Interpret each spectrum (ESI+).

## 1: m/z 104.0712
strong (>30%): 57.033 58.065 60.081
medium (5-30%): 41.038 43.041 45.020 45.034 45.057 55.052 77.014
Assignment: Tentatively 3-aminoisobutanoic acid, CC(CN)C(=O)O or a related isomer (C4H9NO2, [M+H]+). (p = 0.54). tR 182 s.
Fragment ions: 41.038: C3H5+ (loss of CH5NO2); 45.034: C2H5O+ (loss of C2H5NO); 57.033: C3H5O+ (loss of CH5NO); 58.065: C3H8N+ (loss of CH2O2); 60.081: C3H10N+ (loss of CO2)
Possible structures for C4H9NO2 [M+H]+ (probability): 3-aminoisobutanoic acid, CC(CN)C(=O)O, p=0.24; none of these, p=0.76

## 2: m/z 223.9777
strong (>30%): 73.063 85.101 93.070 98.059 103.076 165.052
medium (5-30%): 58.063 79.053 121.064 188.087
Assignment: No annotation. tR 186 s.

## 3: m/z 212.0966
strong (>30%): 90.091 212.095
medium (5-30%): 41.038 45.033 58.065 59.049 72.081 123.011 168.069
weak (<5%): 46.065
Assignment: Composition C7H18NO4S+; not identified further. (p = 1.00). tR 195 s.
Fragment ions: 41.038: C3H5+; 45.033: C2H5O+; 46.065: C2H8N+; 58.065: C3H8N+; 59.049: C3H7O+; 72.081: C4H10N+; 90.091: C4H12NO+; 123.011: C3H7O3S+ (loss of C4H11NO); 168.069: C5H14NO3S+ (loss of C2H4O); 212.095: precursor
Possible structures for C7H17NO4S [M+H]+ (probability): C[N+](C)(CCO)CCCS(=O)(=O)[O-], p=0.30; none of these, p=0.70

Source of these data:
Source: Mus musculus
Instrument: Agilent 6545 series quadrupole
Mouse group: C
Material: feces
Strain: C57BL/6
Time: day 14
Data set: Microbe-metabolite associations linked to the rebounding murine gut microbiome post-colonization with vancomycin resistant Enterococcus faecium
